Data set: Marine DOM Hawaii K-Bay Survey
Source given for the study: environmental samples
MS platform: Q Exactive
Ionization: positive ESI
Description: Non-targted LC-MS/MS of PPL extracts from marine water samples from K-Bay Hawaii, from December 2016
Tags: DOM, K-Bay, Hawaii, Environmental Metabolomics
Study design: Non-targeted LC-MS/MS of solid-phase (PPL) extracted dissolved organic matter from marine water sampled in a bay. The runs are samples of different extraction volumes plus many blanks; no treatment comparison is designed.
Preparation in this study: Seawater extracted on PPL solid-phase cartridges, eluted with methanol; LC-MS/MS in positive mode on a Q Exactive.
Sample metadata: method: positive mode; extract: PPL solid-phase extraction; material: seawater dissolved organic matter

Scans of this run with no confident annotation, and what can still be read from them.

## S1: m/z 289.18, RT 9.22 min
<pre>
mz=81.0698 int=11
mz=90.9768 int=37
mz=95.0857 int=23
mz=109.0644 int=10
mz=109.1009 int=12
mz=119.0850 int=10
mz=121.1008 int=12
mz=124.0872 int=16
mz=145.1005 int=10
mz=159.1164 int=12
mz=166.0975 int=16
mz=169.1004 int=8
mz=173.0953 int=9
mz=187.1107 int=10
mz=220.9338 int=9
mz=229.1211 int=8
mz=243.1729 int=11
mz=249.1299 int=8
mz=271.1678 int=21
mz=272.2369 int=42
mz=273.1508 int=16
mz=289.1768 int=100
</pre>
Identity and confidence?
Fragments with one fitting formula: 121.1008 C9H13+, 109.1009 C8H13+, 95.0857 C7H11+, 81.0698 C6H9+. No confident formula. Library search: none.

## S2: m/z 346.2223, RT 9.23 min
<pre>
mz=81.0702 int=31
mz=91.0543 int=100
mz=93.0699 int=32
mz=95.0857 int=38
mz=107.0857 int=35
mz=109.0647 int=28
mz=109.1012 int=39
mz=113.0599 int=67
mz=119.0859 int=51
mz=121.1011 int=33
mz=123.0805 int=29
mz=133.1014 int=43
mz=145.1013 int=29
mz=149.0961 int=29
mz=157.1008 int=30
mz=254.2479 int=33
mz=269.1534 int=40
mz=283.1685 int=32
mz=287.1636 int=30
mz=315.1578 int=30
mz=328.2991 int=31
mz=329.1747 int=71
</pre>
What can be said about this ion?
Fragments with one fitting formula: 157.1008 C12H13+, 145.1013 C11H13+, 133.1014 C10H13+, 121.1011 C9H13+, 119.0859 C9H11+, 109.1012 C8H13+, 107.0857 C8H11+, 95.0857 C7H11+, 93.0699 C7H9+, 91.0543 C7H7+, 81.0702 C6H9+. Often a marker: 91.0543 (benzyl or tropylium); isomers are possible. No confident formula. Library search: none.

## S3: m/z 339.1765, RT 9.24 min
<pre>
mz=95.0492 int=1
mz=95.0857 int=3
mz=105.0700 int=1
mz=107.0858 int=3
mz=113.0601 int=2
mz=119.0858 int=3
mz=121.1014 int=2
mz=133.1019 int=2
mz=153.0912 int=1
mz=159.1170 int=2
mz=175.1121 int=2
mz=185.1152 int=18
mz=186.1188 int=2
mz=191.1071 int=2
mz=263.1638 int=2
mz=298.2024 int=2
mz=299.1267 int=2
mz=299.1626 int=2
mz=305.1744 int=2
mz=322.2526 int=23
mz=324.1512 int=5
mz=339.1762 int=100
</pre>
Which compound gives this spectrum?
Fragments with one fitting formula: 159.1170 C12H15+, 133.1019 C10H13+, 121.1014 C9H13+, 119.0858 C9H11+, 107.0858 C8H11+, 105.0700 C8H9+, 95.0857 C7H11+. No confident formula. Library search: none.

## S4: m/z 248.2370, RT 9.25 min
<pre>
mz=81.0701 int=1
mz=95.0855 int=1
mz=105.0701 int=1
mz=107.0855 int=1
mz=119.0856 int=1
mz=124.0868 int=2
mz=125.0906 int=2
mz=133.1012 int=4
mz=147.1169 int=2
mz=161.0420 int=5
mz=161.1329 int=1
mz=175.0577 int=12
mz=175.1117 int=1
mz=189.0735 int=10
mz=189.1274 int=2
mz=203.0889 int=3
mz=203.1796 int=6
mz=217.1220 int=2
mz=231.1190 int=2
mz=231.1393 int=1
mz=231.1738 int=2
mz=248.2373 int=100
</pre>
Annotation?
Fragments with one fitting formula: 161.1329 C12H17+, 147.1169 C11H15+, 133.1012 C10H13+, 119.0856 C9H11+, 107.0855 C8H11+, 105.0701 C8H9+, 95.0855 C7H11+, 81.0701 C6H9+. No confident formula. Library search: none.

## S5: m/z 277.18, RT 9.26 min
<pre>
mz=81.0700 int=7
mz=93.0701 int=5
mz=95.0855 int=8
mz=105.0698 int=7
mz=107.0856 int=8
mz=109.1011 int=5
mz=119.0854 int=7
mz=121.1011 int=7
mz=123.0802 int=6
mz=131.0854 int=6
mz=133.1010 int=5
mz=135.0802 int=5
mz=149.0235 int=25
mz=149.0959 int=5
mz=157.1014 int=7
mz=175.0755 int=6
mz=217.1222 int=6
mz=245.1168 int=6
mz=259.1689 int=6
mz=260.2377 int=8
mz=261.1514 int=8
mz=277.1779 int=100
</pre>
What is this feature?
Fragments with one fitting formula: 157.1014 C12H13+, 133.1010 C10H13+, 131.0854 C10H11+, 121.1011 C9H13+, 119.0854 C9H11+, 109.1011 C8H13+, 107.0856 C8H11+, 105.0698 C8H9+, 95.0855 C7H11+, 93.0701 C7H9+, 81.0700 C6H9+. No confident formula. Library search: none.

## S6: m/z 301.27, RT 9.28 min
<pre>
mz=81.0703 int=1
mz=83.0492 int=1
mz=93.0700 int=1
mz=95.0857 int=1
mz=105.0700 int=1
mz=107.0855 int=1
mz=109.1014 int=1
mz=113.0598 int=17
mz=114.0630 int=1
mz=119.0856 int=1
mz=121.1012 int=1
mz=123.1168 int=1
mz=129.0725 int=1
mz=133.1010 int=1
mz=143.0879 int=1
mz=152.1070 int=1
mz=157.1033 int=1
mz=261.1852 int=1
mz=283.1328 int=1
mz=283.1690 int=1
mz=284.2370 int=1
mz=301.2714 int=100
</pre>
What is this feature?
Fragments with one fitting formula: 95.0857 C7H11+, 81.0703 C6H9+. No confident formula. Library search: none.

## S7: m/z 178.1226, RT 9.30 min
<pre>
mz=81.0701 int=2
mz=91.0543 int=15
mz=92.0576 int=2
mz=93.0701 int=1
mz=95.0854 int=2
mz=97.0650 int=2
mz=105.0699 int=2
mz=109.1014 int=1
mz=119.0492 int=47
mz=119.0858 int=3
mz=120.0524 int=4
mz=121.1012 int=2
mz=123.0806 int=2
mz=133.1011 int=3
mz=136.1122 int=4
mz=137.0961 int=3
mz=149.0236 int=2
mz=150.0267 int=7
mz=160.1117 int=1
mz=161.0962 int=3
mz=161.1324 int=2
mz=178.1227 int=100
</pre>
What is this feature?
Fragments with one fitting formula: 136.1122 C9H14N+, 133.1011 C10H13+, 119.0858 C9H11+, 91.0543 C7H7+. Often a marker: 91.0543 (benzyl or tropylium); isomers are possible. No confident formula. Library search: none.

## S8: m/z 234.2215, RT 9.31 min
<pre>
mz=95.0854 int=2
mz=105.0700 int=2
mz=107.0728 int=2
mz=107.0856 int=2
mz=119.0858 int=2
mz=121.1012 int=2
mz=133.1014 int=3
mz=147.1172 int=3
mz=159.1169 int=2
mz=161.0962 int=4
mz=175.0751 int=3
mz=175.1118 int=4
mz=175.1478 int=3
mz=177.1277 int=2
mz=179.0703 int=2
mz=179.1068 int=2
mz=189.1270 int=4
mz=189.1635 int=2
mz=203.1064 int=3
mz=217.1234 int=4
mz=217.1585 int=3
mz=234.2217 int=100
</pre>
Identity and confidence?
Fragments with one fitting formula: 147.1172 C11H15+, 133.1014 C10H13+, 121.1012 C9H13+, 119.0858 C9H11+, 107.0856 C8H11+, 105.0700 C8H9+, 95.0854 C7H11+. No confident formula. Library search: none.

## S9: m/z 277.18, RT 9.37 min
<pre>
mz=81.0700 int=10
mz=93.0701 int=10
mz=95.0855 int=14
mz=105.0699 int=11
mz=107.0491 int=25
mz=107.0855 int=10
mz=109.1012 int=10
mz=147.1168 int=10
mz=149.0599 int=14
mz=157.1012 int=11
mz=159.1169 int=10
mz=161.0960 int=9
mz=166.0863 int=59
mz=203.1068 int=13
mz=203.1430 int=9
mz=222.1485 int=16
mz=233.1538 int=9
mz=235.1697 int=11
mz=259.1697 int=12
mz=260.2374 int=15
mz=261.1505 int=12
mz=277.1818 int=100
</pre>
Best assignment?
Fragments with one fitting formula: 159.1169 C12H15+, 157.1012 C12H13+, 147.1168 C11H15+, 109.1012 C8H13+, 107.0855 C8H11+, 105.0699 C8H9+, 95.0855 C7H11+, 93.0701 C7H9+, 81.0700 C6H9+. No confident formula. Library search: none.

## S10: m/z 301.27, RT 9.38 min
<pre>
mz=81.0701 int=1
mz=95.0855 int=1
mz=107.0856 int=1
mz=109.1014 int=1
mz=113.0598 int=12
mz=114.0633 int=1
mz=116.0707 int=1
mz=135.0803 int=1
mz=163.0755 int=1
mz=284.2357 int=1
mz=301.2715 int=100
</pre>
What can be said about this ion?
Fragments with one fitting formula: 95.0855 C7H11+. No confident formula. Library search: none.

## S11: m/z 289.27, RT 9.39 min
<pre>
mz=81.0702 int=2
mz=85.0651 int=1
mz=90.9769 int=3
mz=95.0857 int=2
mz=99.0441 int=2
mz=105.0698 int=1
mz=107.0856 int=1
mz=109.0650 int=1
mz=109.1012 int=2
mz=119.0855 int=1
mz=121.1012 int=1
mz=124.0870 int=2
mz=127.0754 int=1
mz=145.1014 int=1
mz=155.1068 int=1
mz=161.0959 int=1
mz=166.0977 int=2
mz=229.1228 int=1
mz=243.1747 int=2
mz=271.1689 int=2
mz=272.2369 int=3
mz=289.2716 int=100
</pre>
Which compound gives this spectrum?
Fragments with one fitting formula: 81.0702 C6H9+. No confident formula. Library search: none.

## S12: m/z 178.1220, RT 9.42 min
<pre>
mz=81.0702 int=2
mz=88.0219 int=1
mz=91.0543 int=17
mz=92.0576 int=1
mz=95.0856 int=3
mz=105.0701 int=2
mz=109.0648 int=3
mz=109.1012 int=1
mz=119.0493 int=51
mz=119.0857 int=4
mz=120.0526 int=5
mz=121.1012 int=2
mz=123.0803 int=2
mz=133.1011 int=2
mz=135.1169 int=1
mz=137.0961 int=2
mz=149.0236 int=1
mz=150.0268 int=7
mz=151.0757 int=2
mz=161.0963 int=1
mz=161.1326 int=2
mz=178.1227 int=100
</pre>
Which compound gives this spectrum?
Fragments with one fitting formula: 119.0857 C9H11+, 95.0856 C7H11+, 91.0543 C7H7+. Often a marker: 91.0543 (benzyl or tropylium); isomers are possible. No confident formula. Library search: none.

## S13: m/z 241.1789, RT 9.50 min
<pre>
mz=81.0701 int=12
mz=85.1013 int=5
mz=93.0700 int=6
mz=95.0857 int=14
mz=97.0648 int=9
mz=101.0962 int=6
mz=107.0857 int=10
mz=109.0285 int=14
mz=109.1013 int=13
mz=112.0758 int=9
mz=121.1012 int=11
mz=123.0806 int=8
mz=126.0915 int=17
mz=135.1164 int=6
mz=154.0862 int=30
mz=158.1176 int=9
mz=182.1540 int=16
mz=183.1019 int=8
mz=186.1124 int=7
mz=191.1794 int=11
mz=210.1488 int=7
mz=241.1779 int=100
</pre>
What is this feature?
Fragments with one fitting formula: 121.1012 C9H13+, 109.1013 C8H13+, 107.0857 C8H11+, 95.0857 C7H11+, 93.0700 C7H9+, 85.1013 C6H13+, 81.0701 C6H9+. No confident formula. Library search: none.

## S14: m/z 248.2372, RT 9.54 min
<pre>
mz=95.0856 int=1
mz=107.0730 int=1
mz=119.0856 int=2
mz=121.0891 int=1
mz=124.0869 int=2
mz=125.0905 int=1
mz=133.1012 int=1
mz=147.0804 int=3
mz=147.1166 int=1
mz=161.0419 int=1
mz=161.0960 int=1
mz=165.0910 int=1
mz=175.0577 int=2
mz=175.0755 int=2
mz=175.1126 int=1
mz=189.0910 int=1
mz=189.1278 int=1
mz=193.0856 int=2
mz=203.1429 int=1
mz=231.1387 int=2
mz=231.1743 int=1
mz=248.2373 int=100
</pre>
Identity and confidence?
Fragments with one fitting formula: 147.1166 C11H15+, 133.1012 C10H13+, 119.0856 C9H11+, 95.0856 C7H11+. No confident formula. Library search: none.

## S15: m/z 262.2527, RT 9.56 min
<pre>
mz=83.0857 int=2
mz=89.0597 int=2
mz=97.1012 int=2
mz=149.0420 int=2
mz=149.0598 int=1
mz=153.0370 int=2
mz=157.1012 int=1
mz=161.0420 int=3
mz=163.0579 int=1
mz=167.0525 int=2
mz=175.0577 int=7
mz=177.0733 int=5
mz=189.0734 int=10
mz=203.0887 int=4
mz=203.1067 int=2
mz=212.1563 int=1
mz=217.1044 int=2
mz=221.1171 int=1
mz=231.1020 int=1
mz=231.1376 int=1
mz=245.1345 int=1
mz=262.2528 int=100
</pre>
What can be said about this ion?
Fragments with one fitting formula: 97.1012 C7H13+, 83.0857 C6H11+. No confident formula. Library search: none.

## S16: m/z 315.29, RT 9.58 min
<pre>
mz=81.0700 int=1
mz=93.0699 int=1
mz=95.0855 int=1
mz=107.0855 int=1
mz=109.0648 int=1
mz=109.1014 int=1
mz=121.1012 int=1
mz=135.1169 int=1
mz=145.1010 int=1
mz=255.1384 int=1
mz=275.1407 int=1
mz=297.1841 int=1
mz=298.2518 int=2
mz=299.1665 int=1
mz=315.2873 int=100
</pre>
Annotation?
Fragments with one fitting formula: 109.1014 C8H13+, 107.0855 C8H11+, 95.0855 C7H11+, 93.0699 C7H9+, 81.0700 C6H9+. No confident formula. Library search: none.

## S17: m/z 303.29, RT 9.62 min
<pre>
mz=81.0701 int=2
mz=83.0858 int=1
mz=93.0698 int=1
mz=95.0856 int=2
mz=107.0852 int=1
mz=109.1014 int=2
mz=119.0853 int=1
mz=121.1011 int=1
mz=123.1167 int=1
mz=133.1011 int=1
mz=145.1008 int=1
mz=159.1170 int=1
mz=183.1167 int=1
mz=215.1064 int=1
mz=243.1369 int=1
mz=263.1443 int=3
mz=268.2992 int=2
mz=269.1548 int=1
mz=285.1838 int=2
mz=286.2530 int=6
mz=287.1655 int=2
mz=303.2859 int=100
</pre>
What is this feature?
Fragments with one fitting formula: 95.0856 C7H11+, 93.0698 C7H9+, 83.0858 C6H11+, 81.0701 C6H9+. No confident formula. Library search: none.

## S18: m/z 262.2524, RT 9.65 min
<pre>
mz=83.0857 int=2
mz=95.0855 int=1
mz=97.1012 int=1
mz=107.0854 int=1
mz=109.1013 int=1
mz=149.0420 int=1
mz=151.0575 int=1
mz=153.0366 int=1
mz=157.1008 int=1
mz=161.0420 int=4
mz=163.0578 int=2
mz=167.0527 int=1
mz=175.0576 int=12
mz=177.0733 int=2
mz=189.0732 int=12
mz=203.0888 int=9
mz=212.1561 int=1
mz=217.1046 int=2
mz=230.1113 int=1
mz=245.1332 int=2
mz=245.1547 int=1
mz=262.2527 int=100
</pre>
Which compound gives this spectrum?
Fragments with one fitting formula: 109.1013 C8H13+, 107.0854 C8H11+, 97.1012 C7H13+, 95.0855 C7H11+, 83.0857 C6H11+. No confident formula. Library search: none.

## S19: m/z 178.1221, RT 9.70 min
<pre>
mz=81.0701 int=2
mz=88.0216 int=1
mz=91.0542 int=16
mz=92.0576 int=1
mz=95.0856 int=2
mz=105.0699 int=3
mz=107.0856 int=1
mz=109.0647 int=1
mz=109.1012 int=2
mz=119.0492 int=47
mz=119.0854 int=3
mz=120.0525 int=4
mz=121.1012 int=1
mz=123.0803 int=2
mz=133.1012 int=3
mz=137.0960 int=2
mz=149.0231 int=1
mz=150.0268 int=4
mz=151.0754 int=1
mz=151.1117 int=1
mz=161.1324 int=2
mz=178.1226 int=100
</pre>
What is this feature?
Fragments with one fitting formula: 133.1012 C10H13+, 119.0854 C9H11+, 105.0699 C8H9+, 95.0856 C7H11+, 91.0542 C7H7+. Often a marker: 91.0542 (benzyl or tropylium); isomers are possible. No confident formula. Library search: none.

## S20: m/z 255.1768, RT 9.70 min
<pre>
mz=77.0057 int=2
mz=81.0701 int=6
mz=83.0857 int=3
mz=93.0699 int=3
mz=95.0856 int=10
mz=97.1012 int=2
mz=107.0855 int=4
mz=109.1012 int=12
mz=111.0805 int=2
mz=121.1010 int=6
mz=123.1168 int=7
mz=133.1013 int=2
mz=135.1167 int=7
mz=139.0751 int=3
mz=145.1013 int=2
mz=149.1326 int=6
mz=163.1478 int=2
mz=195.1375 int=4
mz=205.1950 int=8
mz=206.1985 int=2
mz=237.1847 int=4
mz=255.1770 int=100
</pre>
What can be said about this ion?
Fragments with one fitting formula: 163.1478 C12H19+, 149.1326 C11H17+, 135.1167 C10H15+, 123.1168 C9H15+, 121.1010 C9H13+, 109.1012 C8H13+, 107.0855 C8H11+, 97.1012 C7H13+, 95.0856 C7H11+, 93.0699 C7H9+, 83.0857 C6H11+, 81.0701 C6H9+. No confident formula. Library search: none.

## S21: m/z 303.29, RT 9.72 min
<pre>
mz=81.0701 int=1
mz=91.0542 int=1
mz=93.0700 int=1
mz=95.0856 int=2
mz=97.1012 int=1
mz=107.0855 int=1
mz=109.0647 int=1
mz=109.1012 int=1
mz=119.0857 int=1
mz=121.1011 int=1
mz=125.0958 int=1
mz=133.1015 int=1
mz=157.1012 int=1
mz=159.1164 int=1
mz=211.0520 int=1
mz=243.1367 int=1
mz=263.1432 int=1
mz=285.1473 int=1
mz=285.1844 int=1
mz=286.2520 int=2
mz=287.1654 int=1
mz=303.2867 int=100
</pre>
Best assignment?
Fragments with one fitting formula: 97.1012 C7H13+, 95.0856 C7H11+, 93.0700 C7H9+, 91.0542 C7H7+, 81.0701 C6H9+. Often a marker: 91.0542 (benzyl or tropylium); isomers are possible. No confident formula. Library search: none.

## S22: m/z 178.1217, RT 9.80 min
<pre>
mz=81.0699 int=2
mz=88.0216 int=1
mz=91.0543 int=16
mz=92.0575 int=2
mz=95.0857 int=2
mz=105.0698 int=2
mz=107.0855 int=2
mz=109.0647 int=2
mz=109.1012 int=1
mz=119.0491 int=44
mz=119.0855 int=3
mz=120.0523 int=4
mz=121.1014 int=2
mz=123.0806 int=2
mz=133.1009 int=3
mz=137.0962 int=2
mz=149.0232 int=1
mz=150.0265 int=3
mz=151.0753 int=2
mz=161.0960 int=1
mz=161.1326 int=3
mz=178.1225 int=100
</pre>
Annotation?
Fragments with one fitting formula: 133.1009 C10H13+, 119.0855 C9H11+, 95.0857 C7H11+, 91.0543 C7H7+. Often a marker: 91.0543 (benzyl or tropylium); isomers are possible. No confident formula. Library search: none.
